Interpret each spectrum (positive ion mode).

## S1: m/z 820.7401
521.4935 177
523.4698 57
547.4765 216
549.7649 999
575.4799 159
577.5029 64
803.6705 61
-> Tentative composition C51H98NO6+. Some main peaks are unassigned, so the spectrum may be mixed. tR 1643 s.

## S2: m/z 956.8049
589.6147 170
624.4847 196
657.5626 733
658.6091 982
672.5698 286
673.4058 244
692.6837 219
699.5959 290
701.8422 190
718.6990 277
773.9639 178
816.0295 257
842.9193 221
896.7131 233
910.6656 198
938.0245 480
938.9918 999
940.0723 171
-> Tentative composition C63H106NO5+. This ion alone may not settle the call. tR 1644 s.

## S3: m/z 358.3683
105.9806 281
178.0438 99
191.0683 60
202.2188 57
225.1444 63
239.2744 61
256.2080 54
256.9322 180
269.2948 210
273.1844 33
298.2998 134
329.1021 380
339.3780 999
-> Tentative composition C22H48NO2+. Some main peaks are unassigned, so the spectrum may be mixed. tR 1642 s.

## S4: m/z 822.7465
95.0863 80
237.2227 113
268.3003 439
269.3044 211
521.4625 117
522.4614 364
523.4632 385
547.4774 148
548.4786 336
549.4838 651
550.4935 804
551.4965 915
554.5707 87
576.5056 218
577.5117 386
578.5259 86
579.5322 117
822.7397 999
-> Ion formula C51H98NO6+; adduct and structure open. What was isolated is the M+2 isotope of that ion. tR 1641 s.

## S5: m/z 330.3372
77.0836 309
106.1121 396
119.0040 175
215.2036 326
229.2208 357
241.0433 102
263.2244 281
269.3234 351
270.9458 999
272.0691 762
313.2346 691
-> Tentative composition C20H44NO2+. Some main peaks are unassigned, so the spectrum may be mixed. tR 1639 s.

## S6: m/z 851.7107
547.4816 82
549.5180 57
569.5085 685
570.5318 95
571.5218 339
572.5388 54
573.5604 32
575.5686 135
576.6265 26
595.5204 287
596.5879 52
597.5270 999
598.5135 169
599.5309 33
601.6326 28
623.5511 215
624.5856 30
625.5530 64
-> Ion formula C53H96NaO6+; adduct and structure open. A better scan would help confirm this. tR 1643 s.

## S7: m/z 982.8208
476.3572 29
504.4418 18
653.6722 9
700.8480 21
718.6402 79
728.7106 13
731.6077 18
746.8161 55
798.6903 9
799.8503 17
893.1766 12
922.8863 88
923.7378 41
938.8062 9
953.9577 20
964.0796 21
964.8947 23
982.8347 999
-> Tentative composition C58H113NO8P+. This ion alone may not settle the call. tR 1641 s.

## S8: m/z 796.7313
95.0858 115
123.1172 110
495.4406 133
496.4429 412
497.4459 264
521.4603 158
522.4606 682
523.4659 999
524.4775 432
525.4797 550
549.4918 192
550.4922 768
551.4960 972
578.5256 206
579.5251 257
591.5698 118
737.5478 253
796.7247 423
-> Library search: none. Formula: undetermined. Low-mass fragments fit 123.1172 C9H15+, 95.0858 C7H11+. tR 1639 s.

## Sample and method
Species: Homo sapiens
Acquired on: LTQ Orbitrap Velos
Time: 48 h
Treatment: viral protein orf9b plasmid
Material: cells
Strain: HEK293T
Dataset: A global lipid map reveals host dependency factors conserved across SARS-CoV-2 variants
